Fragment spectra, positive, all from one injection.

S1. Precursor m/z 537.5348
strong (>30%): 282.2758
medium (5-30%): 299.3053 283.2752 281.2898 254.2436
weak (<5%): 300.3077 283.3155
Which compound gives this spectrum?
Composition C34H69N2O2+; not identified further. A better scan would help confirm this. Some main peaks are unassigned, so the spectrum may be mixed. Observed at 10.5 min.

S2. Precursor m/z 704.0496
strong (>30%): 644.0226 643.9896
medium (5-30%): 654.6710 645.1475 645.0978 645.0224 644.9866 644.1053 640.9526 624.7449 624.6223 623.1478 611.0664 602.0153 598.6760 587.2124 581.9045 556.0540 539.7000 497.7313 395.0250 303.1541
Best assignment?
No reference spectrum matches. Formula candidates: C18H21F3N3O23+ 0.99. Top candidate: [M+H]+ of C18H20F3N3O23. Under C18H21F3N3O23+: peaks explained: 643.9896 C15H13F3N3O22+, 611.0664 C17H21F2N2O20+. Observed at 13.0 min.

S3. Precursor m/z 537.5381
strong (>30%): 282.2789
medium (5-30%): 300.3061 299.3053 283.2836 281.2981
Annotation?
C34H69N2O2+; most likely C34H68N2O2 as [M+H]+. No structure assigned. A better scan would help confirm this. Observed at 10.5 min.
Chance of each structure for C34H68N2O2 [M+H]+: N-[2-(hexadecanoylamino)ethyl]hexadecanamide, CCCCCCCCCCCCCCCC(=O)NCCNC(=O)CCCCCCCCCCCCCCC: 45% | other: 55%
Fragment ions: 282.2789 = C18H36NO+ | 299.3053 = C18H39N2O+

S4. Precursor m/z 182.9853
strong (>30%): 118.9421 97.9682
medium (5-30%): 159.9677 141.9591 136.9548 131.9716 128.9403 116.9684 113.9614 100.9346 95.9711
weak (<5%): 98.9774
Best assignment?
Reads as inorganic or metal-containing ion. Observed at 12.6 min.

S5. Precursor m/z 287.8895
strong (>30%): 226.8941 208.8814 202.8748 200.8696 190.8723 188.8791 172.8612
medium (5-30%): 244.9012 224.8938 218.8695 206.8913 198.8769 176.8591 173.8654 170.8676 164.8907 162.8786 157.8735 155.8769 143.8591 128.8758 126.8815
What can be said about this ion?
Ion formula probably C4H5Cl2KNO5S+. A better scan would help confirm this. Some main peaks are unassigned, so the spectrum may be mixed. Observed at 12.5 min.

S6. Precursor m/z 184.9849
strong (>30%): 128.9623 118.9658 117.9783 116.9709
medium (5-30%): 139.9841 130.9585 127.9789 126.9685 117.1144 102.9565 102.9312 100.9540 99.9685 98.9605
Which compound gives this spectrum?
Reads as inorganic or metal-containing ion. Observed at 10.9 min.

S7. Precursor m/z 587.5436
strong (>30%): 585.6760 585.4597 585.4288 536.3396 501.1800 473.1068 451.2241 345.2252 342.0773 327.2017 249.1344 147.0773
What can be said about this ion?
Composition C36H72N2NaO2+; not identified further. Another ion of the same compound would help confirm this. Observed at 11.4 min.

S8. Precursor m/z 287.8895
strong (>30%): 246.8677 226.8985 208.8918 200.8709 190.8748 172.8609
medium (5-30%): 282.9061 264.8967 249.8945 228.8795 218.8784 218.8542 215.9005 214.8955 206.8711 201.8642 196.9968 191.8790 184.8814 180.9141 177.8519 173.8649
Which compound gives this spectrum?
Ion formula probably C4H5Cl2KNO5S+. A better scan would help confirm this. Some main peaks are unassigned, so the spectrum may be mixed. Observed at 12.5 min.

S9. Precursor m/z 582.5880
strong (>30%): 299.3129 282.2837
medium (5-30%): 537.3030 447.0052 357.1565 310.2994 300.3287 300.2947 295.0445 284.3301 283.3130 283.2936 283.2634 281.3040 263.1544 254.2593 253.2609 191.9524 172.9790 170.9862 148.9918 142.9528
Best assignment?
Ion formula probably C36H76N3O2+. A better scan would help confirm this. Some main peaks are unassigned, so the spectrum may be mixed. Observed at 10.5 min.

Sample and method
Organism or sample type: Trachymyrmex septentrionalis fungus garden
Acquired on: maXis
Method: C18 UHPLC, maXis Q-TOF ESI
Material: fungus garden
Extract: DCM:MeOH 2:1
Project: 20180213 NSF FGA metadata MassIVE
Repository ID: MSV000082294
